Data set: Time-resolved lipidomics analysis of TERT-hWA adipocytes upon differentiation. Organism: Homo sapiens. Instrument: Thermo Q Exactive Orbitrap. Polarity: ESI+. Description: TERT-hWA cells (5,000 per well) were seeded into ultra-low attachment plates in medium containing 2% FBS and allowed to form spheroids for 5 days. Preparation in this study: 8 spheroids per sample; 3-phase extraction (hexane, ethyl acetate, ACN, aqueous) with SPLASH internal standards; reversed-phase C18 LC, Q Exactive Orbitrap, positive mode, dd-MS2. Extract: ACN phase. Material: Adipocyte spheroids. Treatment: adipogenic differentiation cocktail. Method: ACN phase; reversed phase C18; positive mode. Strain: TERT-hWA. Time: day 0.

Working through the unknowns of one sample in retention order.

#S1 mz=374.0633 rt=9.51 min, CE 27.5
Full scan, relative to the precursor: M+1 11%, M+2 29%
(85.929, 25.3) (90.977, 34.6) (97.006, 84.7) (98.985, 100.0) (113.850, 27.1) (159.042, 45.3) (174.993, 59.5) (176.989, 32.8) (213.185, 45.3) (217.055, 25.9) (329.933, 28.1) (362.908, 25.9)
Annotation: Reads as inorganic or metal-containing ion. A better scan would help confirm this. Estimated probability 0.78.

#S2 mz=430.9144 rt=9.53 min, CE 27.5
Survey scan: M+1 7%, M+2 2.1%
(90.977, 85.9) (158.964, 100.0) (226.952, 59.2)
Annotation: Likely salt cluster ion: C6H6O12Na7+. Estimated probability 0.84.

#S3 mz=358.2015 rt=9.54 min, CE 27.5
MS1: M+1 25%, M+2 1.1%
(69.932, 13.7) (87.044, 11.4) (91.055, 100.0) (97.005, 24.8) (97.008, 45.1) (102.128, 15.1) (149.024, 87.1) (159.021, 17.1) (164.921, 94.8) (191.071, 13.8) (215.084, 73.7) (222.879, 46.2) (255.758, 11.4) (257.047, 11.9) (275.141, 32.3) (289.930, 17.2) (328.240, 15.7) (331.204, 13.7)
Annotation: Tentative composition C21H28NO4+. The call may need more than this one scan. Much of the strong signal is not assigned to this ion.

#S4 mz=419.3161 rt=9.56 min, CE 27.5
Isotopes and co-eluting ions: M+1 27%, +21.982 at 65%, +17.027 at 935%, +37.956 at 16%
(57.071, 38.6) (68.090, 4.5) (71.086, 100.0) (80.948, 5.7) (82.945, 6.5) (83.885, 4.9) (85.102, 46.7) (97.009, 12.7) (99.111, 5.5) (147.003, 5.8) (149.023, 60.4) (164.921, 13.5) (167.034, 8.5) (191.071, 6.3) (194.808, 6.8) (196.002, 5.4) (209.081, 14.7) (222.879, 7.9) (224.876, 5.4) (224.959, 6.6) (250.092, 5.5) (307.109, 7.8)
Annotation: Fragments with one fitting formula: 149.023 C8H5O3+, 85.102 C6H13+.

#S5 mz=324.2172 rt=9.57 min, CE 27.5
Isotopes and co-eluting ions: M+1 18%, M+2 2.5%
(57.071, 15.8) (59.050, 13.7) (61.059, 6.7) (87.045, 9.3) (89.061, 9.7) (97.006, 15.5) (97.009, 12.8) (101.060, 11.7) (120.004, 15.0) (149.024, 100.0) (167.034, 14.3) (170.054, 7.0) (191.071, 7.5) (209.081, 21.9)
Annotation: Ion C18H30NO4+, likely [M+NH4]+ of C18H26O4; structure open. Likely class: Benzene and substituted derivatives. Estimated probability 0.73.
Peak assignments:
- 57.071 = C4H9+
- 59.050 = C3H7O+
- 87.045 = C4H7O2+
- 101.060 = C5H9O2+
- 149.024 = C8H5O3+ (C10H25NO lost)
- 167.034 = C8H7O4+ (C10H23N lost)
- 209.081 = C11H13O4+ (C7H17N lost)
Possible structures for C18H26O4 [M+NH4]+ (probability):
- 16% 2-O-heptyl 1-O-propyl benzene-1,2-dicarboxylate, CCCCCCCOC(=O)c1ccccc1C(=O)OCCC
- 6% CCCOC(=O)c1ccccc1C(=O)OC(C(C)C)C(C)C
- 5% 4-O-heptyl 1-O-propyl benzene-1,4-dicarboxylate, CCCCCCCOC(=O)c1ccc(C(=O)OCCC)cc1
- 3% 3-O-heptyl 1-O-propyl benzene-1,3-dicarboxylate, CCCCCCCOC(=O)c1cccc(C(=O)OCCC)c1
- 70% not listed

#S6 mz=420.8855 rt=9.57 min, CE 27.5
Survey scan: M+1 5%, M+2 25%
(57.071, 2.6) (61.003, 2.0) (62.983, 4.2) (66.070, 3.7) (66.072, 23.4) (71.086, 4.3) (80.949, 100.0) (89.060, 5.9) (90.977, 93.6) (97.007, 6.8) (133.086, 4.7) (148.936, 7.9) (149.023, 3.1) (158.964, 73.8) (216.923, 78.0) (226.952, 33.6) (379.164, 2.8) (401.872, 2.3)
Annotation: Reads as inorganic or metal-containing ion. Estimated probability 0.80.

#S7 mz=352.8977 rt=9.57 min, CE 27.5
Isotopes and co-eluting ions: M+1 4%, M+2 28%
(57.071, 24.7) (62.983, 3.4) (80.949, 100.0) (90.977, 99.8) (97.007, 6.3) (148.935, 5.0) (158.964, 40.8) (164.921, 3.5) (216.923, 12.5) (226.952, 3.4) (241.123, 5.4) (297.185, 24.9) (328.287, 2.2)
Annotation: Reads as inorganic or metal-containing ion. Estimated probability 0.80.

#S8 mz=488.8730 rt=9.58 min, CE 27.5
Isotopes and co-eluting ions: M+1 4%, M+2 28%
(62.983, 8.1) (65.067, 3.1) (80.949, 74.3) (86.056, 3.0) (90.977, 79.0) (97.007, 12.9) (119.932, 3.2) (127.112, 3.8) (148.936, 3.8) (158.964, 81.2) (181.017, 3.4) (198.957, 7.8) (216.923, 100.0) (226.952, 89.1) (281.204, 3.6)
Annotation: Reads as inorganic or metal-containing ion. Estimated probability 0.80.

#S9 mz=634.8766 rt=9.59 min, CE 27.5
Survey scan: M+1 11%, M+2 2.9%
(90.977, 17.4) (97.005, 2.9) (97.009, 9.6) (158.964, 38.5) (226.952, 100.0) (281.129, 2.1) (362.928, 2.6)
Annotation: Reads as inorganic or metal-containing ion. Estimated probability 0.80.

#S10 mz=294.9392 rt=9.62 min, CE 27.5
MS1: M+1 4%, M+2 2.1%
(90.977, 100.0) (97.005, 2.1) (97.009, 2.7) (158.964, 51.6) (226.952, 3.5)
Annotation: Reads as inorganic or metal-containing ion. Estimated probability 0.80.

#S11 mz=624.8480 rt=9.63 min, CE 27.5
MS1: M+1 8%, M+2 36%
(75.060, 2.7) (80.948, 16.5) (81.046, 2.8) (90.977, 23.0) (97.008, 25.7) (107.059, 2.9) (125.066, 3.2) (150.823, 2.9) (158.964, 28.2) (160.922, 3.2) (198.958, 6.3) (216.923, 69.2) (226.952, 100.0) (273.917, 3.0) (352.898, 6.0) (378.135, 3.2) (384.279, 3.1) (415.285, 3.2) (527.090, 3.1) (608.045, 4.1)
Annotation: Reads as inorganic or metal-containing ion. Estimated probability 0.80.

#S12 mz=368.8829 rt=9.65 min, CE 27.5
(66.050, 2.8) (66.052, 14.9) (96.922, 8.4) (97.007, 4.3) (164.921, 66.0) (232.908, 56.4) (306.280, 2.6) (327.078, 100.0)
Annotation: Reads as inorganic or metal-containing ion. Estimated probability 0.80. The spectrum may be mixed.

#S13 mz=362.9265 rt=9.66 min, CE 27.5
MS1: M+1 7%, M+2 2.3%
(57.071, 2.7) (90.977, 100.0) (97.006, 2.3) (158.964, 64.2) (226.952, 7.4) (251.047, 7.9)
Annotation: Likely salt cluster ion: C5H5O10Na6+. Estimated probability 0.94.

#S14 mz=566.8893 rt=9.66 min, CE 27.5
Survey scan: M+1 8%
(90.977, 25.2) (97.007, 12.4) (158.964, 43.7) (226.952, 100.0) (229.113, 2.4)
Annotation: Reads as inorganic or metal-containing ion. Estimated probability 0.80.

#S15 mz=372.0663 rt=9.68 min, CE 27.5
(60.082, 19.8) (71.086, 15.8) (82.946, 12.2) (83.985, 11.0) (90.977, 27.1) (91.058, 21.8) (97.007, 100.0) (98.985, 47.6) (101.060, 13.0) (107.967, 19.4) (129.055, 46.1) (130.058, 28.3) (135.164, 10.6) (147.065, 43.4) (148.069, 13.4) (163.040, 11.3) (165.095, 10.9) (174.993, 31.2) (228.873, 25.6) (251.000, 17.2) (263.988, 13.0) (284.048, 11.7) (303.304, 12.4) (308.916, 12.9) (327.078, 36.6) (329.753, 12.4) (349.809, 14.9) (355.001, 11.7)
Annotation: Fragments with one fitting formula: 147.065 C6H11O4+, 129.055 C6H9O3+, 101.060 C5H9O2+. Ranked ion formulas (unconfirmed): C15H19NO6PS+, score 0.16. The spectrum may be mixed.

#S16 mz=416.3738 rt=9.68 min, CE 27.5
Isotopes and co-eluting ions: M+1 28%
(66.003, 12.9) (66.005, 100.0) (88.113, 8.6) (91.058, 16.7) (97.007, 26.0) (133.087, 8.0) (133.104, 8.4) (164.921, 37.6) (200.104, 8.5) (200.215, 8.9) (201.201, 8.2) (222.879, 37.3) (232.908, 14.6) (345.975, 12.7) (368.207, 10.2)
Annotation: Tentative composition C24H50NO4+. A better scan would help confirm this. Much of the strong signal is not assigned to this ion.
